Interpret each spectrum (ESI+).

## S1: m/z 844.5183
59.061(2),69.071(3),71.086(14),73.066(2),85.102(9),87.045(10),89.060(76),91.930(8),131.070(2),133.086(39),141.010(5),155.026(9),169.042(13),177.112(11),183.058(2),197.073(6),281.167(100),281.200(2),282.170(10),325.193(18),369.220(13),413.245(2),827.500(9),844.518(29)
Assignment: By mass alone: 89.060 C4H9O2+, 87.045 C4H7O2+, 85.102 C6H13+, 71.086 C5H11+. Possible markers: 89.060 (polyethylene glycol unit). tR 3.3 min.

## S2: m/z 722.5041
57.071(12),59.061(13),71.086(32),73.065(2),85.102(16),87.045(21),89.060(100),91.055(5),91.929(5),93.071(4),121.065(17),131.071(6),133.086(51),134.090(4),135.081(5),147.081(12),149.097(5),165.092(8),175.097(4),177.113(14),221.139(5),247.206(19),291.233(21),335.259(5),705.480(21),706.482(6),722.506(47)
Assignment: Tentatively CCCCCCCCCc1ccc(OCCOCCOCCOCCOCCOCCOCCOCCOCCOCCOCCO)cc1 or a related isomer (C37H68O12, [M+NH4]+). Class: Phenol ethers. tR 3.3 min.
Peak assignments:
  57.071 = C4H9+
  71.086 = C5H11+
  85.102 = C6H13+
  87.045 = C4H7O2+
  89.060 = C4H9O2+
  91.055 = C7H7+
  93.071 = C7H9+
  121.065 = C8H9O+
  131.071 = C6H11O3+
  133.086 = C6H13O3+
  135.081 = C9H11O+
  147.081 = C10H11O+
  149.097 = C10H13O+
  165.092 = C10H13O2+
  175.097 = C8H15O4+
  177.113 = C8H17O4+
  221.139 = C10H21O5+
  247.206 = C17H27O+
  291.233 = C19H31O2+
  335.259 = C21H35O3+
  705.480 = C37H69O12+ loss of NH3
  722.506 = C37H72NO12+ precursor
Ranked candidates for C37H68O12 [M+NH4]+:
  CCCCCCCCCc1ccc(OCCOCCOCCOCCOCCOCCOCCOCCOCCOCCOCCO)cc1 0.37
  CCCCCCC(C)(C)c1ccc(OCCOCCOCCOCCOCCOCCOCCOCCOCCOCCOCCO)cc1 0.11
  CCC(C)CCC(CC)c1ccc(OCCOCCOCCOCCOCCOCCOCCOCCOCCOCCOCCO)cc1 0.06
  none of these 0.46

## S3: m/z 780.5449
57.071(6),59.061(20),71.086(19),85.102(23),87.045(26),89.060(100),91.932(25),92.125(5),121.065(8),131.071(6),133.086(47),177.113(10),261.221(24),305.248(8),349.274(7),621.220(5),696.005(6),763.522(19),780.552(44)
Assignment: Ion formula probably C40H78NO13+. tR 3.3 min.
Peak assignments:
  57.071 = C4H9+
  71.086 = C5H11+
  85.102 = C6H13+
  87.045 = C4H7O2+
  89.060 = C4H9O2+
  121.065 = C8H9O+
  131.071 = C6H11O3+
  133.086 = C6H13O3+
  177.113 = C8H17O4+
  261.221 = C18H29O+
  305.248 = C20H33O2+
  349.274 = C22H37O3+
  763.522 = C40H75O13+ loss of NH3
  780.552 = C40H78NO13+ precursor

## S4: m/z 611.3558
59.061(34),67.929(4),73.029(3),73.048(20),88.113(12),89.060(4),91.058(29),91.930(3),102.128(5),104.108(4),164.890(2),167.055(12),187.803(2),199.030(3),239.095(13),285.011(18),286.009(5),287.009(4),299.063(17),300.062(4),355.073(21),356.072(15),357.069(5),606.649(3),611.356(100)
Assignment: Ion formula probably C31H56KO9+. This ion alone may not settle the call. Much of the strong signal is not assigned to this ion. tR 3.3 min.

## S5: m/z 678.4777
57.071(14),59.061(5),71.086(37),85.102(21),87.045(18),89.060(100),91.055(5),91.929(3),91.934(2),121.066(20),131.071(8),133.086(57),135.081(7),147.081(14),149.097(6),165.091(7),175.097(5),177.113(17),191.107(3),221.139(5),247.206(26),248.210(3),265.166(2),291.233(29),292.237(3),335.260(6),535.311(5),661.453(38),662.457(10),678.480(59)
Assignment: Tentatively CC(C)CCCCCCc1ccc(OCCOCCOCCOCCOCCOCCOCCOCCOCCOCCO)cc1 or a related isomer (C35H64O11, [M+NH4]+). Class: Phenol ethers. tR 3.3 min.
Peak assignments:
  57.071 = C4H9+
  71.086 = C5H11+
  85.102 = C6H13+
  87.045 = C4H7O2+
  89.060 = C4H9O2+
  91.055 = C7H7+
  121.066 = C8H9O+
  131.071 = C6H11O3+
  133.086 = C6H13O3+
  135.081 = C9H11O+
  147.081 = C10H11O+
  149.097 = C10H13O+
  165.091 = C10H13O2+
  175.097 = C8H15O4+
  177.113 = C8H17O4+
  221.139 = C10H21O5+
  247.206 = C17H27O+
  291.233 = C19H31O2+
  335.260 = C21H35O3+
  535.311 = C26H47O11+
  661.453 = C35H65O11+ loss of NH3
  678.480 = C35H68NO11+ precursor
Ranked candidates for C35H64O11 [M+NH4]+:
  CCCCCCCCCc1ccc(OCCOCCOCCOCCOCCOCCOCCOCCOCCOCCO)cc1 0.29
  CCCCCCC(C)(C)c1ccc(OCCOCCOCCOCCOCCOCCOCCOCCOCCOCCO)cc1 0.14
  CC(C)C(C)CC(C)(C)c1ccc(OCCOCCOCCOCCOCCOCCOCCOCCOCCOCCO)cc1 0.06
  CC(C)CCCCCCc1ccc(OCCOCCOCCOCCOCCOCCOCCOCCOCCOCCO)cc1 0.03
  none of these 0.48

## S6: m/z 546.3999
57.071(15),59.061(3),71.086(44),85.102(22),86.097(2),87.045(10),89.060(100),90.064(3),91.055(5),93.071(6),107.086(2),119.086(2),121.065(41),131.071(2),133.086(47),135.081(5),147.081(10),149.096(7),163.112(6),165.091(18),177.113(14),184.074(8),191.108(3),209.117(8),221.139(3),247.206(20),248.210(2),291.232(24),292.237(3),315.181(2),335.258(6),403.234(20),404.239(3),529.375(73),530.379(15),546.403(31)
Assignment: Tentatively CCCCCCCCCc1ccc(OCCOCCOCCOCCOCCOCCOCCO)cc1 (C29H52O8, [M+NH4]+). Class: Phenol ethers. tR 3.3 min.
Peak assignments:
  57.071 = C4H9+
  71.086 = C5H11+
  85.102 = C6H13+
  87.045 = C4H7O2+
  91.055 = C7H7+
  93.071 = C7H9+
  121.065 = C8H9O+
  135.081 = C9H11O+
  147.081 = C10H11O+
  149.096 = C10H13O+
  163.112 = C11H15O+
  165.091 = C10H13O2+
  209.117 = C12H17O3+
  247.206 = C17H27O+
  291.232 = C19H31O2+
  403.234 = C20H35O8+
  529.375 = C29H53O8+ loss of NH3
  546.403 = C29H56NO8+ precursor
Ranked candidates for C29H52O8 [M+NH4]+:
  CCCCCCCCCc1ccc(OCCOCCOCCOCCOCCOCCOCCO)cc1 0.55
  CCCCCCC(C)(C)c1ccc(OCCOCCOCCOCCOCCOCCOCCO)cc1 0.09
  CCC(C)CCC(CC)c1ccc(OCCOCCOCCOCCOCCOCCOCCO)cc1 0.04
  none of these 0.32

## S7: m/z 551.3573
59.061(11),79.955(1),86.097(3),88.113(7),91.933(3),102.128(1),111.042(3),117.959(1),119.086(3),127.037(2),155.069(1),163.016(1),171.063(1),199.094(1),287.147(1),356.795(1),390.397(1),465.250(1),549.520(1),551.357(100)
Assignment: By mass alone: 119.086 C9H11+, 102.128 C6H16N+, 88.113 C5H14N+, 86.097 C5H12N+, 59.061 C2H7N2+. Possible markers: 86.097 (leucine or isoleucine immonium). tR 3.3 min.

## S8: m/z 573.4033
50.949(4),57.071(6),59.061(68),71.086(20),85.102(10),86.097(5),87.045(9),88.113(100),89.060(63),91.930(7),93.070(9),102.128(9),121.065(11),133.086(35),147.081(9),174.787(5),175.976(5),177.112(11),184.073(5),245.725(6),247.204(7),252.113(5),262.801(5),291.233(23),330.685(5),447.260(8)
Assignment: Ion formula probably C31H57O9+. tR 3.3 min.
Peak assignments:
  57.071 = C4H9+
  71.086 = C5H11+
  85.102 = C6H13+
  87.045 = C4H7O2+
  93.070 = C7H9+
  121.065 = C8H9O+
  147.081 = C10H11O+
  291.233 = C19H31O2+
  447.260 = C22H39O9+

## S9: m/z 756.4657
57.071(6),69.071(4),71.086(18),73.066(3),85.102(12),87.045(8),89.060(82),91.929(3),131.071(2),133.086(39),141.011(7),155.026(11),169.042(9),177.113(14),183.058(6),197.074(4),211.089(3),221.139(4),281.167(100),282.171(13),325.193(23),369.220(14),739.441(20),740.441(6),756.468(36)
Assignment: Losses from the precursor: NH3 to 739.441. By mass alone: 89.060 C4H9O2+, 87.045 C4H7O2+, 85.102 C6H13+, 71.086 C5H11+, 57.071 C4H9+. Possible markers: 89.060 (polyethylene glycol unit). Candidate ion formulas, none certain: C36H71NO13P+ (100% of fragment height). tR 3.3 min.

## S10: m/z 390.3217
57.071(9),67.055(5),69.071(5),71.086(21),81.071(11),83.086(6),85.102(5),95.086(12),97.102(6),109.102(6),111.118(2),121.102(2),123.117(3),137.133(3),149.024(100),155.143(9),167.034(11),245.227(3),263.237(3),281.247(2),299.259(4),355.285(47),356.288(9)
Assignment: Ion C21H44NO5+, likely [M+NH4]+ of C21H40O5; structure open. tR 3.3 min.

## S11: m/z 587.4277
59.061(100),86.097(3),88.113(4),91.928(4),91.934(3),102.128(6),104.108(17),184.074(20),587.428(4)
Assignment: By mass alone: 104.108 C5H14NO+, 102.128 C6H16N+, 59.061 C2H7N2+. Possible markers: 104.108 (choline). Candidate ion formulas, none certain: C31H59N2O8+ (85% of fragment height). tR 3.3 min.

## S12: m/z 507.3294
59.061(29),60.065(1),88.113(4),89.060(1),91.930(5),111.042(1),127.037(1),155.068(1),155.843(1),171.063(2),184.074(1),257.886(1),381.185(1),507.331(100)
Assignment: The ion is C27H48NaO7+. This ion alone may not settle the call. tR 3.3 min.

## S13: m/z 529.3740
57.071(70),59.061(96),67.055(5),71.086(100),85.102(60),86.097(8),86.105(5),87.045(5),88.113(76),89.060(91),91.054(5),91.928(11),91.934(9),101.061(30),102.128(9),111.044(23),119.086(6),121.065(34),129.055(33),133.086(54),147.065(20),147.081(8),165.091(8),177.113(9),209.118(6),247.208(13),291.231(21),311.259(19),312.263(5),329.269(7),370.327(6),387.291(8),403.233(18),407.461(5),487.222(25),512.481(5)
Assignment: Tentatively CCCCCCCCCc1ccc(OCCOCCOCCOCCOCCOCCOCCO)cc1 (C29H52O8, [M+H]+). tR 3.3 min.
Peak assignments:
  57.071 = C4H9+
  67.055 = C5H7+
  71.086 = C5H11+
  85.102 = C6H13+
  87.045 = C4H7O2+
  91.054 = C7H7+
  101.061 = C5H9O2+
  111.044 = C6H7O2+
  119.086 = C9H11+
  121.065 = C8H9O+
  129.055 = C6H9O3+
  147.065 = C6H11O4+
  147.081 = C10H11O+
  165.091 = C10H13O2+
  209.118 = C12H17O3+
  247.208 = C17H27O+
  291.231 = C19H31O2+
  311.259 = C19H35O3+
  329.269 = C19H37O4+
  403.233 = C20H35O8+
Ranked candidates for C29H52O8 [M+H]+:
  CCCCCCCCCc1ccc(OCCOCCOCCOCCOCCOCCOCCO)cc1 0.65
  none of these 0.35

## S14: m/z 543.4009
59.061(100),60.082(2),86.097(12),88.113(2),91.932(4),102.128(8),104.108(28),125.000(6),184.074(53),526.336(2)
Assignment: By mass alone: 104.108 C5H14NO+, 102.128 C6H16N+, 86.097 C5H12N+, 59.061 C2H7N2+. Possible markers: 104.108 (choline). tR 3.3 min.

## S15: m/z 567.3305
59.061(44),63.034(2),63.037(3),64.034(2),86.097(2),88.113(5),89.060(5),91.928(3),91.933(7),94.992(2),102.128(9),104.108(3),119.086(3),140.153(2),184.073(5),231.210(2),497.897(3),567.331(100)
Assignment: Ion formula probably C29H52KO8+. This ion alone may not settle the call. tR 3.4 min.

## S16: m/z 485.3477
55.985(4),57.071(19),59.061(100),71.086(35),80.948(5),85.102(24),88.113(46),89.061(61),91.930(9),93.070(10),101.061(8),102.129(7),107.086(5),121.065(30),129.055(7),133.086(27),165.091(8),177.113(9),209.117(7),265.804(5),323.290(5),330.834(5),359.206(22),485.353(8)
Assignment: The ion is C27H49O7+. Class: Benzene and substituted derivatives. tR 3.4 min.
Peak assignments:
  57.071 = C4H9+
  71.086 = C5H11+
  85.102 = C6H13+
  93.070 = C7H9+
  101.061 = C5H9O2+
  107.086 = C8H11+
  121.065 = C8H9O+
  129.055 = C6H9O3+
  165.091 = C10H13O2+
  209.117 = C12H17O3+
  359.206 = C18H31O7+
  485.353 = C27H49O7+ precursor

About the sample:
Organism or sample type: Homo sapiens
Mass spectrometer: Q-Exactive
Preparation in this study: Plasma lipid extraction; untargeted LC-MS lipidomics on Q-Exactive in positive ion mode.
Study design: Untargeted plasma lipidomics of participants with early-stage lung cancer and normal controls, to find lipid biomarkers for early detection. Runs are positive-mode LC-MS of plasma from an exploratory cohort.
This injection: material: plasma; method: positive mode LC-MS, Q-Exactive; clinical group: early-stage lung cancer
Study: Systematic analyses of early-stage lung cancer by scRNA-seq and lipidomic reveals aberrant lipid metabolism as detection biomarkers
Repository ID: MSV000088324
